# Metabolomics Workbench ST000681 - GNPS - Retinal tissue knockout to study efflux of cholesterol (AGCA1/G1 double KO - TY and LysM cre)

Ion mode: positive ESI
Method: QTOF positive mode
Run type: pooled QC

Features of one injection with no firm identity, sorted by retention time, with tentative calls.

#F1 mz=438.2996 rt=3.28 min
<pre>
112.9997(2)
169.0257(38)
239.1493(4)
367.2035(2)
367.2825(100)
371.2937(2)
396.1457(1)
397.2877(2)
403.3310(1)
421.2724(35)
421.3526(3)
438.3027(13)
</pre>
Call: Precursor loses NH3 to 421.2724. Formula candidates: C21H45NO6P+ 0.30.

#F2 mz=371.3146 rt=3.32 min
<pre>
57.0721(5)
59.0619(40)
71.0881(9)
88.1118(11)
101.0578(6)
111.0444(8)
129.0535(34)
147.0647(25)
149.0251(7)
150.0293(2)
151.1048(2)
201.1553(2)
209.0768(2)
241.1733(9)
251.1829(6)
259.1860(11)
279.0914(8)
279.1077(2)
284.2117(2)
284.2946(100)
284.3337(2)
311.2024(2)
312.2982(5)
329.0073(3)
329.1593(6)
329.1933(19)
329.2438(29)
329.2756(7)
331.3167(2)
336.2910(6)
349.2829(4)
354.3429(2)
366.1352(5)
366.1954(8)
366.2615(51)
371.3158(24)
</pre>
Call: Composition C22H43O4+; not identified further. A better scan would help confirm this.

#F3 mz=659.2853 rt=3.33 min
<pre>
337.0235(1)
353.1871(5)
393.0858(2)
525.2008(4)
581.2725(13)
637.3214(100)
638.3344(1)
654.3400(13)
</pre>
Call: Tentative composition C33H50NaO8P2+. Much of the strong signal is not assigned to this ion.

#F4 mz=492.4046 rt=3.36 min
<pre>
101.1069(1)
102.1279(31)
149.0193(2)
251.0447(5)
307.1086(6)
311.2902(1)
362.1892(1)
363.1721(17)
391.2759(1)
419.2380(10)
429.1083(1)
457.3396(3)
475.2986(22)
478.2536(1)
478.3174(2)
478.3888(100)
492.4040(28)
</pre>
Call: Low-mass fragments fit 102.1279 C6H16N+. Formula candidates: C30H54NO4+ 0.34.

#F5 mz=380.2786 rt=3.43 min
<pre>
59.0529(1)
60.0805(4) = C3H10N+
60.0896(3)
89.0599(3)
102.0935(4)
102.1278(100) = C6H16N+
115.0746(2)
125.1025(2)
127.0971(1)
133.0898(2)
149.0199(5)
149.0287(2)
154.0571(1)
195.1214(8)
251.0452(4)
279.0912(4)
333.2776(6)
337.1286(3)
337.2110(14)
337.2323(6)
337.2499(1)
337.2673(2)
337.3060(4)
348.3258(4)
363.2404(5)
363.2714(2)
363.3014(9)
365.1183(3)
365.1382(5)
365.1512(5)
365.1973(2)
365.2113(1)
365.2256(1)
365.2670(2)
365.2947(21)
365.3541(12)
</pre>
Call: Tentative composition C22H38NO4+. Class: Benzene and substituted derivatives.

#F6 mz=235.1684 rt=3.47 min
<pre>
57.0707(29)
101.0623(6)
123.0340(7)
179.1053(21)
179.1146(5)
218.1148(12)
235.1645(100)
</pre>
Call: Precursor loses C4H8 to 179.1053. Low-mass fragments fit 57.0707 C4H9+.

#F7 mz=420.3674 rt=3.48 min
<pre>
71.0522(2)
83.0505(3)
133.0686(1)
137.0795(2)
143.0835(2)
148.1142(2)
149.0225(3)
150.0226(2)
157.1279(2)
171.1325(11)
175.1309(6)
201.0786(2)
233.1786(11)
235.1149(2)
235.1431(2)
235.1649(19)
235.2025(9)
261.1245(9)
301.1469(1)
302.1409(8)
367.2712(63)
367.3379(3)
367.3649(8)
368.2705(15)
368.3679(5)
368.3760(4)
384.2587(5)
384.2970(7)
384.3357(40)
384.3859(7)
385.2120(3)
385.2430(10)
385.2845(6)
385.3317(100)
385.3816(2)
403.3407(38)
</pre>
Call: Tentative composition C23H50NO5+.

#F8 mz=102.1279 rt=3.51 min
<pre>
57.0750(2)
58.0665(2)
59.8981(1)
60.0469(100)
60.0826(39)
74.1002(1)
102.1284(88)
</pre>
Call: Tentative composition C6H16N+. Much of the strong signal is not assigned to this ion.

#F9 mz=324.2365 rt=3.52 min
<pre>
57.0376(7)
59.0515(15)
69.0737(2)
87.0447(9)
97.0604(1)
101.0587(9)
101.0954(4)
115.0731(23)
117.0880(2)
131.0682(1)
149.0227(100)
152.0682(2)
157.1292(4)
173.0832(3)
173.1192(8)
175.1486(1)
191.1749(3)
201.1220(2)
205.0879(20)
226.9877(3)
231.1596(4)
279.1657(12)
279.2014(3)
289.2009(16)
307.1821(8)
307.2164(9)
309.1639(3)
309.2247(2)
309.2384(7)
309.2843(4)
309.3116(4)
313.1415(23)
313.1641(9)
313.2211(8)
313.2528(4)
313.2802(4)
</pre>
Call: Tentative composition C15H34NO6+. A better scan would help confirm this.

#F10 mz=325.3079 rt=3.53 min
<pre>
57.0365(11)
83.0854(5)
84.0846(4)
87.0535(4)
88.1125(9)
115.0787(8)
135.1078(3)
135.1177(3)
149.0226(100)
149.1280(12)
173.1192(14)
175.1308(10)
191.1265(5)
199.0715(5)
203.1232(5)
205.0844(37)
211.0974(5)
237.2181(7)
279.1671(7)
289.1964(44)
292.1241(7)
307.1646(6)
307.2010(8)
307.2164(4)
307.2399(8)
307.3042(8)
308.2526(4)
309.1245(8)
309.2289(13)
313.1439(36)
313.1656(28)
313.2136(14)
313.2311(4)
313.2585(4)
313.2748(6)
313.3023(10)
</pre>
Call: Low-mass fragments fit 88.1125 C5H14N+, 83.0854 C6H11+.

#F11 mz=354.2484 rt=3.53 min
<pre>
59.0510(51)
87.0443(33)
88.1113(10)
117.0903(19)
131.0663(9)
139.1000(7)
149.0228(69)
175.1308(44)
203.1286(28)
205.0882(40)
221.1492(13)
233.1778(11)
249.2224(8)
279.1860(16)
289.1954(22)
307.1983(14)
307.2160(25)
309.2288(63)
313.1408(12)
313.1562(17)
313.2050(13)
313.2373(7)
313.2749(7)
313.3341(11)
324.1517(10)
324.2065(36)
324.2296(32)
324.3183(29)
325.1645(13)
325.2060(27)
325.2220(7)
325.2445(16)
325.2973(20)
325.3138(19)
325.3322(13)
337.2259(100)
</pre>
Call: Composition C16H36NO7+; not identified further. A better scan would help confirm this. Much of the strong signal is not assigned to this ion.

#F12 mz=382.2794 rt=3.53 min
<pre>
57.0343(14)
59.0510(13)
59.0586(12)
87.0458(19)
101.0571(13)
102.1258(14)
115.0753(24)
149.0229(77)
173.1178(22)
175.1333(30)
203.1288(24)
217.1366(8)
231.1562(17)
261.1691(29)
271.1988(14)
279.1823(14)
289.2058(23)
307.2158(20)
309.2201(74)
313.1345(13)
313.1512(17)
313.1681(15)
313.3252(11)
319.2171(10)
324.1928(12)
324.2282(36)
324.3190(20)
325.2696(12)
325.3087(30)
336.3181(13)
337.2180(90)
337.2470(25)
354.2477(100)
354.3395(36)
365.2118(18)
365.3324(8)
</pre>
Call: Precursor loses C2H4 to 354.2477. Low-mass fragments fit 173.1178 C9H17O3+, 57.0343 C3H5O+.

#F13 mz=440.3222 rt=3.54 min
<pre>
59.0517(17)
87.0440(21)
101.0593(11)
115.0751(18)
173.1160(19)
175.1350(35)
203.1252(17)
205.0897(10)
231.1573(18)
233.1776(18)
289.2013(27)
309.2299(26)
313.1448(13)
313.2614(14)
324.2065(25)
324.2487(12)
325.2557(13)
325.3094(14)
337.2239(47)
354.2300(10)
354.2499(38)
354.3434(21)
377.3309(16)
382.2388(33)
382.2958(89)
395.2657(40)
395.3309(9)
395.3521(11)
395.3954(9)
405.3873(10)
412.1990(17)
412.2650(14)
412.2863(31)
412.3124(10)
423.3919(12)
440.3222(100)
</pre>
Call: Precursor loses C2H7N to 395.2657. Low-mass fragments fit 87.0440 C4H7O2+.

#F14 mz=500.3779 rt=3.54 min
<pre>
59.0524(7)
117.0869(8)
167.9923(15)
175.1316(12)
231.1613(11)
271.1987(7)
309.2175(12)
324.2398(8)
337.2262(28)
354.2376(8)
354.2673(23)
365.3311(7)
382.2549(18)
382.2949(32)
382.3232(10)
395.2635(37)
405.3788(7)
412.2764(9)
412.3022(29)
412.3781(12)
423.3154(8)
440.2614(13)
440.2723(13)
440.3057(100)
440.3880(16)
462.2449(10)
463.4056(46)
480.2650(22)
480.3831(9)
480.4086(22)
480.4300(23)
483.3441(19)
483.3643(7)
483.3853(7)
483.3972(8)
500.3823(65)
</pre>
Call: Tentative composition C24H54NO9+. This spectrum alone may not be enough to confirm it. Much of the strong signal is not assigned to this ion.

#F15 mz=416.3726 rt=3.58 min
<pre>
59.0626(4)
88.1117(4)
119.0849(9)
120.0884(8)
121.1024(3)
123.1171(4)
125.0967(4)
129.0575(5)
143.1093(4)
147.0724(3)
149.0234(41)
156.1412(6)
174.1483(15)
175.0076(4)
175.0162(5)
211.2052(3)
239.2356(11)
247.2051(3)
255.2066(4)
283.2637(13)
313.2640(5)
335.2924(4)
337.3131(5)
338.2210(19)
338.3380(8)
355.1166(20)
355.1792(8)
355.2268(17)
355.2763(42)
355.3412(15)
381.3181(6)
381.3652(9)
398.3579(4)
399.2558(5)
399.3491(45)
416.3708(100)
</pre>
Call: Tentative composition C24H50NO4+.

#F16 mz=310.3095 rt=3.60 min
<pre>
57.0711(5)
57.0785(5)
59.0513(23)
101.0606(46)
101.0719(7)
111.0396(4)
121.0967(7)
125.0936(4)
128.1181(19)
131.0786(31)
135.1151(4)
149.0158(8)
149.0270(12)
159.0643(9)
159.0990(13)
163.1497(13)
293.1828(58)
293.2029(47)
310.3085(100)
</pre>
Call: Low-mass fragments fit 101.0606 C5H9O2+.
